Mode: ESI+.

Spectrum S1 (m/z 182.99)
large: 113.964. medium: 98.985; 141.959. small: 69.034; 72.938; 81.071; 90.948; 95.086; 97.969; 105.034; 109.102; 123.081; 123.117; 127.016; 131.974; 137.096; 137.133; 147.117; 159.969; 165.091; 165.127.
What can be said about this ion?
Probably not a sample metabolite as such: iron adduct ion, FeC10H7+. Estimated probability 0.65. Retention time: 2.3 min.

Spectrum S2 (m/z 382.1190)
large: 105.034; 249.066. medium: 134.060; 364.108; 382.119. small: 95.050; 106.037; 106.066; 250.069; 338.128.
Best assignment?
Unknown. Retention time: 2.4 min.

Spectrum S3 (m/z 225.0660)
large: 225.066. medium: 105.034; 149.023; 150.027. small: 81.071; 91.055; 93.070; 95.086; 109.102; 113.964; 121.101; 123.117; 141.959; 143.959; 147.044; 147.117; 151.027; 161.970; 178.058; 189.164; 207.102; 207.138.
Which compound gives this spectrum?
Small ions: 121.101 C9H13+, 109.102 C8H13+, 93.070 C7H9+. Retention time: 2.5 min.

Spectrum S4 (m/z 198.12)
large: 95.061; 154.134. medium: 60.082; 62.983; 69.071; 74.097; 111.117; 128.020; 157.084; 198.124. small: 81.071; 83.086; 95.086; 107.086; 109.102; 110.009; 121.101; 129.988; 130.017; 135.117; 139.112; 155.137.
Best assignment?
Small ions: 121.101 C9H13+. Retention time: 2.6 min.

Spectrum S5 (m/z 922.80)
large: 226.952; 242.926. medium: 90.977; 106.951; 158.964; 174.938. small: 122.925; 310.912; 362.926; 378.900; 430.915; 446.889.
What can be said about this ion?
Probably not a sample metabolite as such: salt cluster ion, C13H9O22F6Na11K+. Estimated probability 0.90. Retention time: 2.8 min.

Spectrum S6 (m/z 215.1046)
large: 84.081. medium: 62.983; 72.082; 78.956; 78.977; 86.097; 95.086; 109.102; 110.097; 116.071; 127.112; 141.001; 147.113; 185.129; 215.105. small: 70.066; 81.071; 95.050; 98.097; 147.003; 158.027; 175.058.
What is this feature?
Small ions: 127.112 C8H15O+, 116.071 C5H10NO2+, 110.097 C7H12N+, 109.102 C8H13+, 95.086 C7H11+. Retention time: 2.8 min.

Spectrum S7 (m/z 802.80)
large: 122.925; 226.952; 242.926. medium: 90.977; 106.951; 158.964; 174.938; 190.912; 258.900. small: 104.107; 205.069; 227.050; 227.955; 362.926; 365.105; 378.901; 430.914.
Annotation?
Probably not a sample metabolite as such: salt cluster ion, C11H7O18F6Na8K2+. Estimated probability 0.93. Retention time: 2.8 min.

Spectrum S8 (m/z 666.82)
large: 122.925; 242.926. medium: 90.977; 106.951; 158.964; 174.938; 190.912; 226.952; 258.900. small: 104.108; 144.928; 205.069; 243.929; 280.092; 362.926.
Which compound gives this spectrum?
Reads as inorganic or metal-containing ion. Estimated probability 0.80. Retention time: 2.8 min.

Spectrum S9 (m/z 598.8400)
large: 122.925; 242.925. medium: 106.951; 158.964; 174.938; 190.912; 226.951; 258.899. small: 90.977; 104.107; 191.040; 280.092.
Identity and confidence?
Reads as inorganic or metal-containing ion. Estimated probability 0.80. Retention time: 2.8 min.

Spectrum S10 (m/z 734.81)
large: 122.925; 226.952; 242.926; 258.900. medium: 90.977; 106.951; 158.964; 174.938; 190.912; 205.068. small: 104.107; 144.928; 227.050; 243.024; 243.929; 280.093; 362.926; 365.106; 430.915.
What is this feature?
Probably not a sample metabolite as such: salt cluster ion, C7H14O21P2Na7K2+. Estimated probability 0.69. Retention time: 2.8 min.

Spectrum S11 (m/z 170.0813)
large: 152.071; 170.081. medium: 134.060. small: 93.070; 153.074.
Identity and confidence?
Small ions: 152.071 C8H10NO2+. Retention time: 3.0 min.

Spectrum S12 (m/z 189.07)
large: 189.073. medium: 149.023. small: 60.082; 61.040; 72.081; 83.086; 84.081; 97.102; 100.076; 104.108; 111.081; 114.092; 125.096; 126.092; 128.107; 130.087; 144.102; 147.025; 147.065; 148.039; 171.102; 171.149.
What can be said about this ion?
Small ions: 130.087 C6H12NO2+, 126.092 C7H12NO+, 114.092 C6H12NO+, 100.076 C5H10NO+, 97.102 C7H13+. Retention time: 3.1 min.

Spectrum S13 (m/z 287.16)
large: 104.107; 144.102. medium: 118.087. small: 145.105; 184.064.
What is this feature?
Small ions: 144.102 C7H14NO2+, 118.087 C5H12NO2+, 104.107 C5H14NO+. Often a marker: 104.107 (choline); isomers are possible. Retention time: 3.1 min.

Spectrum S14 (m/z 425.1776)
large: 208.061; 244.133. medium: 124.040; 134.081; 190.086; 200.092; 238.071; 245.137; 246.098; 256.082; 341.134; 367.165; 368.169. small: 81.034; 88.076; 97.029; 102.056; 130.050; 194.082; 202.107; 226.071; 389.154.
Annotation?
Small ions: 134.081 C5H12NO3+, 130.050 C5H8NO3+, 124.040 C6H6NO2+, 102.056 C4H8NO2+, 97.029 C5H5O2+. Retention time: 3.6 min.

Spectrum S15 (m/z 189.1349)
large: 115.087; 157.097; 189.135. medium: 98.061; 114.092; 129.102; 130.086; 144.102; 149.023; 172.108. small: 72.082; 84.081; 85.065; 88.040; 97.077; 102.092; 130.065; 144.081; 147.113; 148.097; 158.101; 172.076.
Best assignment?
Small ions: 157.097 C7H13N2O2+, 144.102 C7H14NO2+, 130.086 C6H12NO2+, 115.087 C5H11N2O+, 98.061 C5H8NO+. Retention time: 3.6 min.

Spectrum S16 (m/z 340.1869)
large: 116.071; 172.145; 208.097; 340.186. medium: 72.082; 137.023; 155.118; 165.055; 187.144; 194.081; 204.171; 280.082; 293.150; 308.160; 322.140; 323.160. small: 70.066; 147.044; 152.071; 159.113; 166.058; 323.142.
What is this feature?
Small ions: 172.145 C8H18N3O+, 159.113 C7H15N2O2+, 155.118 C8H15N2O+, 152.071 C8H10NO2+, 116.071 C5H10NO2+. Retention time: 3.6 min.

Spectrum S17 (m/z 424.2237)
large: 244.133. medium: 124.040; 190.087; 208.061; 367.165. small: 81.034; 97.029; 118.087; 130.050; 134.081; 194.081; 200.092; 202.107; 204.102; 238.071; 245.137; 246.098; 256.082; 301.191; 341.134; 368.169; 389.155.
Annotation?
Small ions: 134.081 C5H12NO3+, 124.040 C6H6NO2+. Retention time: 3.6 min.

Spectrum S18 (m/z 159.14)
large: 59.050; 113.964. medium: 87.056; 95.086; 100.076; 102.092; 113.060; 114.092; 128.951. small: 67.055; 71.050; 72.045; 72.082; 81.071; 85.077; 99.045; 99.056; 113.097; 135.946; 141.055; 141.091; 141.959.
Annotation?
Small ions: 113.097 C7H13O+. Retention time: 4.1 min.

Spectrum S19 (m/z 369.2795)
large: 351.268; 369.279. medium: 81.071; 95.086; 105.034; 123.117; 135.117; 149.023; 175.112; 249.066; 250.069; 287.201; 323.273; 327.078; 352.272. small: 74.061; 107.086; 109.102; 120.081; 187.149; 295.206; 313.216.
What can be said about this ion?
Small ions: 135.117 C10H15+, 123.117 C9H15+, 120.081 C8H10N+, 107.086 C8H11+, 95.086 C7H11+. Retention time: 5.7 min.

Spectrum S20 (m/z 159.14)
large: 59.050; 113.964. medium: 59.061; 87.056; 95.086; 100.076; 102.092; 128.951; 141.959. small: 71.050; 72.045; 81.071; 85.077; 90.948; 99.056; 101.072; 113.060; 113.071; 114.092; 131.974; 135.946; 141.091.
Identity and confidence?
Unassigned. Retention time: 6.1 min.

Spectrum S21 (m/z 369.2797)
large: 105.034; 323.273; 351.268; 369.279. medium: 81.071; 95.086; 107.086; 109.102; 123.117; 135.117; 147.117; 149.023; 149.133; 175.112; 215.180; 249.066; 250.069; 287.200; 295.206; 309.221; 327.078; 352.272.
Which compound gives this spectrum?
Small ions: 149.133 C11H17+, 135.117 C10H15+, 109.102 C8H13+, 107.086 C8H11+, 95.086 C7H11+. Retention time: 6.1 min.

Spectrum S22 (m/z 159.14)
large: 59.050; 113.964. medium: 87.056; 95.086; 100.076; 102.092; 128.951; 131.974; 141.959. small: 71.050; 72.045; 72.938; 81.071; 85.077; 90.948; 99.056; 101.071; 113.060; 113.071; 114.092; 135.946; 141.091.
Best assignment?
No annotation. Retention time: 7.1 min.

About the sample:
Species: Aspergillus terreus
Acquired on: Q Exactive
Data set: FAC-MS A terreus
